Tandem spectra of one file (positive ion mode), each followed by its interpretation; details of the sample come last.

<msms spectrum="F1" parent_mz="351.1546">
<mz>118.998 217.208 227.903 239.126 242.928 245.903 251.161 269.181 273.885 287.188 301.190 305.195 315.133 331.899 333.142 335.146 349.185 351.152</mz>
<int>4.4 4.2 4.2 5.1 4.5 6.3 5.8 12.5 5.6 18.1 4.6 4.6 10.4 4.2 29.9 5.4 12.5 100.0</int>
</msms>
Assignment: Losses from the precursor: H2O to 333.142, 2 H2O to 315.133. RT 333 s.

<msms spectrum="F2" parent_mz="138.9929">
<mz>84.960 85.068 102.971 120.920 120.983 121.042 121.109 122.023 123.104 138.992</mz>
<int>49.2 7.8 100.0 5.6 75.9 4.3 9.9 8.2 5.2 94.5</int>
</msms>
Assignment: Likely calcium adduct ion: CaCH7O5+. RT 336 s.

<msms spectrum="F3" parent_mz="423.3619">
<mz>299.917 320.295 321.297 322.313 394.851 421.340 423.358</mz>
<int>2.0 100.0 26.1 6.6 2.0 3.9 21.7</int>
<label>"" "C21H38NO+" "" "C21H40NO+" "" "" "C25H47N2O3+ precursor"</label>
</msms>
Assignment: Ion formula probably C25H47N2O3+. This scan alone may not settle the call. RT 337 s.
Ranked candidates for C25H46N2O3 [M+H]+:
- CCCCCC=CCC=CCCCCCCCC(=O)NCCC[N+](C)(C)CC(=O)[O-] (0.28)
- not listed (0.72)

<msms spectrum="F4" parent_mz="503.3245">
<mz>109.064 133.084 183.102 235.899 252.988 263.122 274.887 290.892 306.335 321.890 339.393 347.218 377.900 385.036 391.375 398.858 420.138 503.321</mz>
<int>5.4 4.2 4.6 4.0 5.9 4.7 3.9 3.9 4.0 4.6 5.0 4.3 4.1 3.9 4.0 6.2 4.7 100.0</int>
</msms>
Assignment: Ion formula probably C24H48NaO9+. Another ion of the same compound would help confirm this. RT 338 s.

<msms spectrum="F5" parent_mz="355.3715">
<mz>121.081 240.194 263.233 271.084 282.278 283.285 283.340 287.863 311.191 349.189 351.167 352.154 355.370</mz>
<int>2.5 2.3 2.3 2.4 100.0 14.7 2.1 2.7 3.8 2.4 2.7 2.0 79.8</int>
<label>"" "" "" "" "C18H36NO+ (C4H11N lost)" "" "" "" "" "" "" "" "C22H47N2O+ precursor"</label>
</msms>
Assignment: Ion formula probably C22H47N2O+. This scan alone may not settle the call. RT 338 s.

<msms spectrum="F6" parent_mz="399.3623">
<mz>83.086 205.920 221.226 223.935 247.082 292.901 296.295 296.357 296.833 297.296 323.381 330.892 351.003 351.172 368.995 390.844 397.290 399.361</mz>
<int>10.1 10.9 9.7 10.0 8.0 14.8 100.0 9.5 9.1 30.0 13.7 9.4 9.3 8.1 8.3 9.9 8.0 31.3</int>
<label>"C6H11+" "" "C16H29+" "" "" "" "C19H38NO+" "" "" "" "" "" "" "" "" "" "" "C23H47N2O3+ precursor"</label>
</msms>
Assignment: Tentatively pendecamaine, CCCCCCCCCCCCCCCC(=O)NCCC[N+](C)(C)CC(=O)[O-] or a related isomer (C23H46N2O3, [M+H]+). This scan alone may not settle the call. RT 339 s.
Ranked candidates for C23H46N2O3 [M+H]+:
- pendecamaine, CCCCCCCCCCCCCCCC(=O)NCCC[N+](C)(C)CC(=O)[O-] (0.64)
- not listed (0.36)

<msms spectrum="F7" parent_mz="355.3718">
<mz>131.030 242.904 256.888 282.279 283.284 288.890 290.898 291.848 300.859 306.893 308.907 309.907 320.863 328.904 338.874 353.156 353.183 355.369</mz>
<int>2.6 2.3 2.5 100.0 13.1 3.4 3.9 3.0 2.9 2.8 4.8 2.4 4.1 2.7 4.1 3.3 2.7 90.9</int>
<label>"" "" "" "C18H36NO+ (C4H11N lost)" "" "" "" "" "" "" "" "" "" "" "" "" "" "C22H47N2O+ precursor"</label>
</msms>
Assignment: Ion formula probably C22H47N2O+. This scan alone may not settle the call. RT 340 s.

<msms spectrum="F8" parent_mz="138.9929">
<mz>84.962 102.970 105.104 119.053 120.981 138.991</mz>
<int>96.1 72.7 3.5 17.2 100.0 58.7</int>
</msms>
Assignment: Likely calcium adduct ion: CaCH7O5+. RT 342 s.

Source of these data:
Organism: Homo sapiens
Acquired on: maXis
Sample: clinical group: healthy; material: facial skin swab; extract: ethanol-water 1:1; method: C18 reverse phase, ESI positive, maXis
Dataset: Shiseido skin samples
Accession: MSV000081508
